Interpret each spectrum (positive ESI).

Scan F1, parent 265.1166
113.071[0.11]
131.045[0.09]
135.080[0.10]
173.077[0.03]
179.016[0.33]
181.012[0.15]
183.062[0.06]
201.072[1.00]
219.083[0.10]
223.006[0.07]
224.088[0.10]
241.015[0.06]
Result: Low-mass fragments fit 135.080 C9H11O+, 113.071 C5H9N2O+. RT 6.3 min.

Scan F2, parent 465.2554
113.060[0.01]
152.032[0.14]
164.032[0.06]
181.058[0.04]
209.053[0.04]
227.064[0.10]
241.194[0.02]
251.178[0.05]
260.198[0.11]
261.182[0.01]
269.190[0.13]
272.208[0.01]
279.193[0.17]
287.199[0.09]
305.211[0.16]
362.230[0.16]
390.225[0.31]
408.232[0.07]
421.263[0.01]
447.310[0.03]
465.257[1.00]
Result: C22H38N2NaO7+; most likely C22H38N2O7 as [M+Na]+. No structure assigned. Another ion of the same compound would help confirm this. Confidence 0.84. RT 5.8 min.
Assigned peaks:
  152.032: C5H7NNaO3+
  164.032: C6H7NNaO3+
  181.058: C6H10N2NaO3+
  209.053: C7H10N2NaO4+
  227.064: C7H12N2NaO5+
  260.198: C15H27NNaO+
  269.190: C19H25O+
  279.193: C15H28NaO3+
  305.211: C19H29O3+
  362.230: C19H33NNaO4+
  390.225: C20H33NNaO5+ (loss of C2H5NO2)
  465.257: precursor

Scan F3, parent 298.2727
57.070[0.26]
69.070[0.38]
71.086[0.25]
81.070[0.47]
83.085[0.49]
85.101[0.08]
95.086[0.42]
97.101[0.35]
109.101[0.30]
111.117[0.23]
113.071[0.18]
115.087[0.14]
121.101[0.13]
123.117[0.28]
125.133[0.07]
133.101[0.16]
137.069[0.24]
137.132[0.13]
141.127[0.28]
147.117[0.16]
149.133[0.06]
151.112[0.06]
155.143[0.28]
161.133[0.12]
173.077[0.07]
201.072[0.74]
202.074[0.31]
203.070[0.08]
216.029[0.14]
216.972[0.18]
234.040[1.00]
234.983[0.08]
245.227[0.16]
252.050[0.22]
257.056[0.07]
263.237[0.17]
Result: C18H36NO2+; most likely C18H32O2 as [M+NH4]+. No structure assigned. Confidence 0.75. RT 6.1 min.
Assigned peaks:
  57.070: C4H9+
  69.070: C5H9+
  71.086: C5H11+
  81.070: C6H9+
  83.085: C6H11+
  85.101: C6H13+
  95.086: C7H11+
  97.101: C7H13+
  109.101: C8H13+
  111.117: C8H15+
  121.101: C9H13+
  123.117: C9H15+
  125.133: C9H17+
  133.101: C10H13+
  137.132: C10H17+
  141.127: C9H17O+
  147.117: C11H15+
  149.133: C11H17+
  151.112: C10H15O+
  155.143: C10H19O+
  161.133: C12H17+
  245.227: C18H29+ (loss of 2 H2O + NH3)
  263.237: C18H31O+ (loss of H2O + NH3)

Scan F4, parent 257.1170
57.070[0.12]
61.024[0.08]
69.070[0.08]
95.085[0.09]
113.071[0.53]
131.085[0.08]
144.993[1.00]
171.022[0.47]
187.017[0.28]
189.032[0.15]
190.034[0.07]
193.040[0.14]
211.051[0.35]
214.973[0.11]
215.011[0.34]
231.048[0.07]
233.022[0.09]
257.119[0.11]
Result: Low-mass fragments fit 131.085 C10H11+, 113.071 C5H9N2O+, 95.085 C7H11+, 69.070 C5H9+, 57.070 C4H9+. RT 5.8 min.

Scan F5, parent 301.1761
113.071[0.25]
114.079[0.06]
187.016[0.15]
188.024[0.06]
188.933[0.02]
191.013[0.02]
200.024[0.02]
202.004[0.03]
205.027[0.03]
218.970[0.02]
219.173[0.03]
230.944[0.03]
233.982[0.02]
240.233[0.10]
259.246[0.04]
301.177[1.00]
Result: Best ion formula, uncertain: C17H26NaO3+. Another ion of the same compound would help confirm this. RT 5.6 min.

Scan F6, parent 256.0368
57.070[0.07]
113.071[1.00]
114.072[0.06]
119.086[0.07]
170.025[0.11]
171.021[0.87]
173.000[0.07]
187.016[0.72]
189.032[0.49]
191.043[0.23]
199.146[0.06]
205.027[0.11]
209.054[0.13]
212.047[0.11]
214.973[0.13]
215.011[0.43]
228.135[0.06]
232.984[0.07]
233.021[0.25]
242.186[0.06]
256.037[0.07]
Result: Neutral losses: CO2 to 212.047. Low-mass fragments fit 119.086 C9H11+, 113.071 C5H9N2O+. RT 6.4 min.

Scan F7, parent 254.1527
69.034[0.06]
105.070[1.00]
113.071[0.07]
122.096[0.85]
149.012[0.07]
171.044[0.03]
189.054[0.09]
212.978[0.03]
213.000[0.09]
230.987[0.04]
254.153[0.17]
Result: C17H20NO+; most likely C17H19NO as [M+H]+. No structure assigned. A better scan would help confirm this. Confidence 0.90. RT 5.8 min.
Assigned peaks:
  69.034: C4H5O+
  105.070: C8H9+
  122.096: C8H12N+
  254.153: precursor

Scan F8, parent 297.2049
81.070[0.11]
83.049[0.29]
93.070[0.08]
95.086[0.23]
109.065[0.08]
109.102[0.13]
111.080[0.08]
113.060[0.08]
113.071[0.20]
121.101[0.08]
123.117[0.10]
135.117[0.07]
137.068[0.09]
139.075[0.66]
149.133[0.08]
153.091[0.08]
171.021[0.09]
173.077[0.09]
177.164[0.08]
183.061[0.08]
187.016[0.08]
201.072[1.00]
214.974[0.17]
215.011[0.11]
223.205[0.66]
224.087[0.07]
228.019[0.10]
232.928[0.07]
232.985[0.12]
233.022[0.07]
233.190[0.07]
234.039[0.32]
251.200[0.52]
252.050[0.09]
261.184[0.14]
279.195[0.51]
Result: The ion is C17H29O4+. A better scan would help confirm this. Confidence 0.95. RT 5.9 min.
Assigned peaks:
  81.070: C6H9+
  83.049: C5H7O+
  93.070: C7H9+
  95.086: C7H11+
  109.065: C7H9O+
  109.102: C8H13+
  111.080: C7H11O+
  113.060: C6H9O2+
  121.101: C9H13+
  123.117: C9H15+
  135.117: C10H15+
  139.075: C8H11O2+
  149.133: C11H17+
  153.091: C9H13O2+
  177.164: C13H21+
  223.205: C15H27O+ (loss of C2H2O3)
  233.190: C16H25O+ (loss of CH2O2 + H2O)
  251.200: C16H27O2+ (loss of CH2O2)
  261.184: C17H25O2+ (loss of 2 H2O)
  279.195: C17H27O3+ (loss of H2O)

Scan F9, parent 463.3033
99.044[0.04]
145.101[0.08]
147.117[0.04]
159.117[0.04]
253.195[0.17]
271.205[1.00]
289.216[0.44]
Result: C27H43O6+; most likely C27H42O6 as [M+H]+. No structure assigned. Confidence 0.86. RT 6.1 min.
Assigned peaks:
  145.101: C11H13+
  159.117: C12H15+
  253.195: C19H25+
  271.205: C19H27O+
  289.216: C19H29O2+

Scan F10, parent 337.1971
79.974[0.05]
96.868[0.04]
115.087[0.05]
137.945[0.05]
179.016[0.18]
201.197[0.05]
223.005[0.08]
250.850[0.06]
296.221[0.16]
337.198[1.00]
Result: The ion is C17H30NaO5+. Another ion of the same compound would help confirm this. RT 5.9 min.

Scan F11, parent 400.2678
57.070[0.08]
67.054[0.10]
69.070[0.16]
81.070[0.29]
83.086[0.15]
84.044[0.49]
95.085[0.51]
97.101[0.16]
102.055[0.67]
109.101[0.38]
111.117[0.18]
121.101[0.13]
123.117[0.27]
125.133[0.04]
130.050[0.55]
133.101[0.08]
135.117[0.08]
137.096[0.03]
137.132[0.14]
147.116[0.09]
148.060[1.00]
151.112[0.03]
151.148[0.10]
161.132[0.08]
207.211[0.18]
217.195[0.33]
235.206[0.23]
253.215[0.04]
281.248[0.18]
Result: C21H38NO6+; most likely C21H37NO6 as [M+H]+. No structure assigned. Likely class: Carboxylic acids and derivatives. Confidence 0.90. RT 6.4 min.
Structure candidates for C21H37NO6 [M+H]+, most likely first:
  2-(2-oxohexadecanoylamino)pentanedioic acid, CCCCCCCCCCCCCCC(=O)C(=O)NC(CCC(=O)O)C(=O)O 16%
  CCCCCC(=O)CCCCCCCCCC(=O)NC(CCC(=O)O)C(=O)O (in silico) 10%
  none of these 74%
Assigned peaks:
  57.070: C4H9+
  67.054: C5H7+
  69.070: C5H9+
  81.070: C6H9+
  83.086: C6H11+
  84.044: C4H6NO+
  95.085: C7H11+
  97.101: C7H13+
  102.055: C4H8NO2+
  109.101: C8H13+
  111.117: C8H15+
  121.101: C9H13+
  123.117: C9H15+
  125.133: C9H17+
  130.050: C5H8NO3+
  133.101: C10H13+
  135.117: C10H15+
  137.132: C10H17+
  147.116: C11H15+
  148.060: C5H10NO4+
  151.148: C11H19+
  161.132: C12H17+
  207.211: C15H27+
  217.195: C16H25+
  235.206: C16H27O+
  281.248: C18H33O2+

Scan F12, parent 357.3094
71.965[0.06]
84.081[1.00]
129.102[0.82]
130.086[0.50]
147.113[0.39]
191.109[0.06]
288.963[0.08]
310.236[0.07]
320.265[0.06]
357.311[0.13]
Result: C20H41N2O3+; most likely C20H40N2O3 as [M+H]+. No structure assigned. Confidence 0.96. RT 5.7 min.
Structure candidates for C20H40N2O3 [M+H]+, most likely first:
  N6-myristoyl lysine, CCCCCCCCCCCCCC(=O)NCCCCC(N)C(=O)O 13%
  Lys-C14:0, CCCCCCCCCCCCCC(=O)NC(CCCCN)C(=O)O 13%
  none of these 74%
Assigned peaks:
  84.081: C5H10N+
  129.102: C6H13N2O+
  130.086: C6H12NO2+
  147.113: C6H15N2O2+
  357.311: precursor

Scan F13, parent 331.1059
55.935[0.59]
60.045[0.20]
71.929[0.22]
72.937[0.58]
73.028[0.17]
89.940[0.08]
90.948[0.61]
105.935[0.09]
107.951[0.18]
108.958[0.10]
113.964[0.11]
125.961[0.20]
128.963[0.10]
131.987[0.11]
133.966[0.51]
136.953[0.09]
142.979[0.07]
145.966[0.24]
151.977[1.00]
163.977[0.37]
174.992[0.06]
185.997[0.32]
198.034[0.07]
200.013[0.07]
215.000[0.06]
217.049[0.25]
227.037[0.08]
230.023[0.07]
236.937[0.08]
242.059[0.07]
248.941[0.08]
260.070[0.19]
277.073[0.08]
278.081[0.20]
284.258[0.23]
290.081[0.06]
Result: Likely iron adduct ion: FeC13H25NO5+. Confidence 0.77. RT 5.7 min.

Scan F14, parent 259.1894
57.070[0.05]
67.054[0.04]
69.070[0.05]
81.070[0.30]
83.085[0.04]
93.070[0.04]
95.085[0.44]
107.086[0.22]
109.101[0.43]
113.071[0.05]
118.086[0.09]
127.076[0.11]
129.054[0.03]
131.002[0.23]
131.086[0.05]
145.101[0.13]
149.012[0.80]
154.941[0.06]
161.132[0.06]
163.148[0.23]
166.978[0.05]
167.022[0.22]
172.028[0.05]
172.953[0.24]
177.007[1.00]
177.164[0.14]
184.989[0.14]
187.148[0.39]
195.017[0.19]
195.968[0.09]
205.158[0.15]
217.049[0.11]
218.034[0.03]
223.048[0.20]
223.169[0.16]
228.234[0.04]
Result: C14H27O4+; most likely C14H26O4 as [M+H]+. No structure assigned. Some main peaks are unassigned, so the spectrum may be mixed. RT 5.7 min.

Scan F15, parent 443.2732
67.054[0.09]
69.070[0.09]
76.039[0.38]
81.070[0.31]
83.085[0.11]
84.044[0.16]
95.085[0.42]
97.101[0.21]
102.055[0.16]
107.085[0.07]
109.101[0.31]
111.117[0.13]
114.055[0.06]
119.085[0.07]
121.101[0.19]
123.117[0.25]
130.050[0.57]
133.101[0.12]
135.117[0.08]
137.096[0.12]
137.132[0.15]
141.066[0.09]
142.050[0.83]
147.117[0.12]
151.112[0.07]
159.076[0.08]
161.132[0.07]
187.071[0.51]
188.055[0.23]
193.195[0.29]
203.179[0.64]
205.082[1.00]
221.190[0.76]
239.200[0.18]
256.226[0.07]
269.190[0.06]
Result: C22H39N2O7+; most likely C22H38N2O7 as [M+H]+. No structure assigned. Likely class: Carboxylic acids and derivatives. Confidence 0.90. RT 5.8 min.
Assigned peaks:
  67.054: C5H7+
  69.070: C5H9+
  76.039: C2H6NO2+
  81.070: C6H9+
  83.085: C6H11+
  84.044: C4H6NO+
  95.085: C7H11+
  97.101: C7H13+
  102.055: C4H8NO2+
  107.085: C8H11+
  109.101: C8H13+
  111.117: C8H15+
  114.055: C5H8NO2+
  119.085: C9H11+
  121.101: C9H13+
  123.117: C9H15+
  130.050: C5H8NO3+
  133.101: C10H13+
  135.117: C10H15+
  137.096: C9H13O+
  137.132: C10H17+
  141.066: C6H9N2O2+
  142.050: C6H8NO3+
  147.117: C11H15+
  151.112: C10H15O+
  159.076: C6H11N2O3+
  161.132: C12H17+
  187.071: C7H11N2O4+
  188.055: C7H10NO5+
  193.195: C14H25+
  203.179: C15H23+
  205.082: C7H13N2O5+
  221.190: C15H25O+
  239.200: C15H27O2+
  256.226: C15H30NO2+
  269.190: C19H25O+

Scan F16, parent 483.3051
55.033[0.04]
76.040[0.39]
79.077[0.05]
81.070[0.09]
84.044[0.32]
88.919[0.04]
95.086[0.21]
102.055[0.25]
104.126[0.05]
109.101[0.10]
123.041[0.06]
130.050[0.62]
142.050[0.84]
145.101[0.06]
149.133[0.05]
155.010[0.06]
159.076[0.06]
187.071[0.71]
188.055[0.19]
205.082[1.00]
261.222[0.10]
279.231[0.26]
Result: C25H43N2O7+; most likely C25H42N2O7 as [M+H]+. No structure assigned. Confidence 0.77. RT 6.2 min.
Assigned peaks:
  76.040: C2H6NO2+
  81.070: C6H9+
  84.044: C4H6NO+
  95.086: C7H11+
  102.055: C4H8NO2+
  109.101: C8H13+
  130.050: C5H8NO3+
  142.050: C6H8NO3+
  145.101: C11H13+
  149.133: C11H17+
  159.076: C6H11N2O3+
  187.071: C7H11N2O4+
  188.055: C7H10NO5+
  205.082: C7H13N2O5+
  261.222: C18H29O+

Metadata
Source: Ceratotherium simum
Acquired on: Q Exactive
Extract: 50% methanol
Method: LC-MS/MS, Q Exactive, DDA
Material: feces
Dataset: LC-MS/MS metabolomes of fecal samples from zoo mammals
Keywords: Feces
MassIVE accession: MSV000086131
